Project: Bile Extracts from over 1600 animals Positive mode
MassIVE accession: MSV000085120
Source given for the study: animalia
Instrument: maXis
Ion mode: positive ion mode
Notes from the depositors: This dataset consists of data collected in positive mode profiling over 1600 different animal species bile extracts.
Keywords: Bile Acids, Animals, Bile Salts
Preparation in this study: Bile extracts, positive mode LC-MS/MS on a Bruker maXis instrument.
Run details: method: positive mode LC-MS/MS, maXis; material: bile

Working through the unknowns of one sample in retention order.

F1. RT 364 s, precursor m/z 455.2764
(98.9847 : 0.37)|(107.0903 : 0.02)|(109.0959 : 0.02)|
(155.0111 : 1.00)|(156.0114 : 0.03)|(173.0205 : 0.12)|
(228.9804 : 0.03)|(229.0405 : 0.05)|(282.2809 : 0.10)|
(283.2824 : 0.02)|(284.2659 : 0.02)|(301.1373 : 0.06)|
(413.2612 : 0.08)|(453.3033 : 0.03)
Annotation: Composition C21H44O8P+; not identified further.

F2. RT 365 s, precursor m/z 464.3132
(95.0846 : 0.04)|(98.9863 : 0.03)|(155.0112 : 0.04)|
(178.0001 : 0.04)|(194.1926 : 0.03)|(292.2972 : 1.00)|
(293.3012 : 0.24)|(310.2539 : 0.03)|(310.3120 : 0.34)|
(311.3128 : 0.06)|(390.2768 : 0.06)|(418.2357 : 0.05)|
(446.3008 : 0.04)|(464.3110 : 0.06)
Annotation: Composition C23H47NO6P+; not identified further. Likely class: Glycerophospholipids. This scan alone may not settle the call. (p = 0.93).
Peak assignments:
  464.3110: precursor
  390.2768: C20H41NO4P+
  310.3120: C20H40NO+
  292.2972: C20H38N+
  95.0846: C7H11+
Chance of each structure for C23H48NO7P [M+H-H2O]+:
  CCCCCCCCCCCCCCCCCC(=O)C(CN)OP(=O)(O)OCC(O)CO (30%)
  none of these (70%)

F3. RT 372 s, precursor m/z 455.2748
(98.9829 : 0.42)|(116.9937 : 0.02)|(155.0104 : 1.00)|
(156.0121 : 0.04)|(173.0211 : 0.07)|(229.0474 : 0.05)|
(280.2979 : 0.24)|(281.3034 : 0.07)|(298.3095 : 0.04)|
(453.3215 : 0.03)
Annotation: A weak lead: LPG O-15:1, C21H43O8P, [M+H]+. (p = 0.64).
Peak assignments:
  173.0211: C3H10O6P+
  155.0104: C3H8O5P+
  98.9829: H4O4P+

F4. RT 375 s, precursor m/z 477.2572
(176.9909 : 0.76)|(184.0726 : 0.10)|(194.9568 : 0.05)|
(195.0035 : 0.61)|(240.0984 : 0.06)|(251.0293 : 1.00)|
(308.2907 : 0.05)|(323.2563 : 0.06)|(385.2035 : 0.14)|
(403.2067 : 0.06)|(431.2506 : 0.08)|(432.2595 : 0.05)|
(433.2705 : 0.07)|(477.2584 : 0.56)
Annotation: A weak lead: LPG O-15:1, C21H43O8P, [M+Na]+. (p = 0.57).
Peak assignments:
  477.2584: precursor
  433.2705: C20H43NaO6P+
  431.2506: C20H41NaO6P+
  176.9909: C3H7NaO5P+

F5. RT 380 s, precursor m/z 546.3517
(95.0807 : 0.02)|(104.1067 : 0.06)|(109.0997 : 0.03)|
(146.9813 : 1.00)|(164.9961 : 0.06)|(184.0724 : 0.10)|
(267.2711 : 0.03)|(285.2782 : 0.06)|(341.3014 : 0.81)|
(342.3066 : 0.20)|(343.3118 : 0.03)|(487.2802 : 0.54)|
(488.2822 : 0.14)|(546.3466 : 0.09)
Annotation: Likely the lipid LPC 18:0 (C26H54NO7P, [M+Na]+). (p = 0.76).
Peak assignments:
  546.3466: precursor
  487.2802: C23H45NaO7P+
  341.3014: C21H41O3+
  285.2782: C18H37O2+
  146.9813: C2H5NaO4P+
  104.1067: C5H14NO+

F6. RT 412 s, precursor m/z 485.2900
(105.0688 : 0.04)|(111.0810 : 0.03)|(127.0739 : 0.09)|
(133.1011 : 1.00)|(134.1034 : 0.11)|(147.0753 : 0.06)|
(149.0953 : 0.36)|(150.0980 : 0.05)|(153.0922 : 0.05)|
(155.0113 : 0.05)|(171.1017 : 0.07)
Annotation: Likely CCCc1ccc(C2OC(C(O)CO)C3OC(c4ccc(CCC)cc4)OC(CCC)C3O2)cc1 (C29H40O6, [M+H]+). Likely class: Benzene and substituted derivatives. (p = 0.72).
Peak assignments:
  171.1017: C9H15O3+
  149.0953: C10H13O+
  133.1011: C10H13+
  127.0739: C7H11O2+
Chance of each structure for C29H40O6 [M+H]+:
  CCCc1ccc(C2OC(C(O)CO)C3OC(c4ccc(CCC)cc4)OC(CCC)C3O2)cc1 (72%)
  none of these (28%)

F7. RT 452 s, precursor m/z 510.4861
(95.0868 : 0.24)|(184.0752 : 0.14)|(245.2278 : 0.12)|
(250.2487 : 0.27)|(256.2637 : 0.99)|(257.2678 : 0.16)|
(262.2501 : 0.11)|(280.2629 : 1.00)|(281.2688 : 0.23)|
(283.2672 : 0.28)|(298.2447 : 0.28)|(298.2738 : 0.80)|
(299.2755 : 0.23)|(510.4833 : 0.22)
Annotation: A weak lead: Cer 32:1;O2, C32H63NO3, [M+H]+. (p = 0.59).
Peak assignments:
  510.4833: precursor
  298.2738: C18H36NO2+
  280.2629: C18H34NO+
  262.2501: C18H32N+
  256.2637: C16H34NO+
  245.2278: C18H29+

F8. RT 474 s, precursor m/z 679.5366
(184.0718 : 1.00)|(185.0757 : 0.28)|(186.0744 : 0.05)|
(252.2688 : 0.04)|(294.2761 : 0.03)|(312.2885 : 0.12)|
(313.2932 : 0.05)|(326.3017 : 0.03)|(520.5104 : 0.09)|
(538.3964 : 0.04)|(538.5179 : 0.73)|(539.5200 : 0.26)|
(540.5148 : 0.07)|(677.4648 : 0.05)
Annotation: Best ion formula, uncertain: C36H76N2O7P+. (p = 0.59).
Peak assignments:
  538.5179: C34H68NO3+
  520.5104: C34H66NO2+
  312.2885: C19H38NO2+
  252.2688: C17H34N+
  184.0718: C5H15NO4P+

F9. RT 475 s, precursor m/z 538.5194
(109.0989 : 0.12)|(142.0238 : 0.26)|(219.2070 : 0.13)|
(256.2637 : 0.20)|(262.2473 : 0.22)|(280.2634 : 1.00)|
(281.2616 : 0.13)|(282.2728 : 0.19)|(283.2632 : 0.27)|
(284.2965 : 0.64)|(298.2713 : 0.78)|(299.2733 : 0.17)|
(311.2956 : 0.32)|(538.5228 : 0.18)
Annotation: Likely the lipid Cer 34:1;O2 (C34H67NO3, [M+H]+). This scan alone may not settle the call. (p = 0.72).
Peak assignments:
  538.5228: precursor
  311.2956: C20H39O2+
  298.2713: C18H36NO2+
  283.2632: C18H35O2+
  280.2634: C18H34NO+
  256.2637: C16H34NO+

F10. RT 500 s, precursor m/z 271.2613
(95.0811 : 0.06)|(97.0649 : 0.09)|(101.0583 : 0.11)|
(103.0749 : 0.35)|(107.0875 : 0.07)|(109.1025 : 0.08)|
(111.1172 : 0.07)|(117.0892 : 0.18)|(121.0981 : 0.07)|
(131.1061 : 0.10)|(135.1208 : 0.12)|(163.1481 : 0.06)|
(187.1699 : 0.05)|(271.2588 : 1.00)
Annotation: Fragments with one fitting formula: 111.1172 C8H15+. No confident formula. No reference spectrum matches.

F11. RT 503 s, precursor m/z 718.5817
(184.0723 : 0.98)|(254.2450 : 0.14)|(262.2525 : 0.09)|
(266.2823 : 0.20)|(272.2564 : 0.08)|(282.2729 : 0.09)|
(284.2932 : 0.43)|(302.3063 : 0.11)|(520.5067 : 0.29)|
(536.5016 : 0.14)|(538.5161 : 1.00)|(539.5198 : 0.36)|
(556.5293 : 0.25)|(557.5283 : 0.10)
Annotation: Neutral losses: C6H10O5 to 556.5293, C6H12O6 to 538.5161. No confident formula. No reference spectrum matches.

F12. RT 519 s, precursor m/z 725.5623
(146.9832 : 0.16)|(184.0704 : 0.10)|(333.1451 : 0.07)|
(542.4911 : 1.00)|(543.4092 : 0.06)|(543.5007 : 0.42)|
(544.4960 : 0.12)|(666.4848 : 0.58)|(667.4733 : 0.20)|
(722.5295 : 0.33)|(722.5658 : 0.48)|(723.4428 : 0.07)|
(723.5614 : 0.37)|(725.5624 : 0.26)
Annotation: Likely the lipid SM 36:4;O2 (C41H77N2O6P, [M+H]+). This scan alone may not settle the call. (p = 0.70).
Peak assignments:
  725.5624: precursor
  667.4733: C37H68N2O6P+
  666.4848: C38H69NO6P+
  542.4911: C36H64NO2+
  146.9832: C4H4O4P+

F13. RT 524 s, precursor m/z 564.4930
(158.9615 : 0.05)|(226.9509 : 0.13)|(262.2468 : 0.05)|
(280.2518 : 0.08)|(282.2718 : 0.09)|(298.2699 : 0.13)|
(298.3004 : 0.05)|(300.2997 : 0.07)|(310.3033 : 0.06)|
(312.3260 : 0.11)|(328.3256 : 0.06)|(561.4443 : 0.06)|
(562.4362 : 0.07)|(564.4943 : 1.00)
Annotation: Composition C33H67NNaO4+; not identified further. Another ion of the same compound would help confirm this.

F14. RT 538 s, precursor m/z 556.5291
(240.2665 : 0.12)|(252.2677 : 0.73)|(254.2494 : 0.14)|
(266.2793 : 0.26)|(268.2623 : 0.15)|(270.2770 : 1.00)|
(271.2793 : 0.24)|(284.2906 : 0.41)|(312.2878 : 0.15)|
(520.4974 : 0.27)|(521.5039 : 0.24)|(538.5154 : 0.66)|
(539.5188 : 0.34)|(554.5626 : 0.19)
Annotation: A weak lead: Cer 34:0;O3, C34H69NO4, [M+H]+. This scan alone may not settle the call. (p = 0.62).
Peak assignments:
  538.5154: C34H68NO3+
  312.2878: C19H38NO2+
  270.2770: C17H36NO+
  268.2623: C17H34NO+
  252.2677: C17H34N+
  240.2665: C16H34N+

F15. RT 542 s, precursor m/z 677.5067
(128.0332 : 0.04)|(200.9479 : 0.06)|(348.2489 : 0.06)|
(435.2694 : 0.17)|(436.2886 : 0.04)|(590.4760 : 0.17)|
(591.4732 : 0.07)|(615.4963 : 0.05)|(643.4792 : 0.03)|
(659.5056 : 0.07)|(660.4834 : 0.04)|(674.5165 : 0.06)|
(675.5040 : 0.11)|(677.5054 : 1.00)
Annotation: Neutral losses: NH3 to 660.4834. No confident formula. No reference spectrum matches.
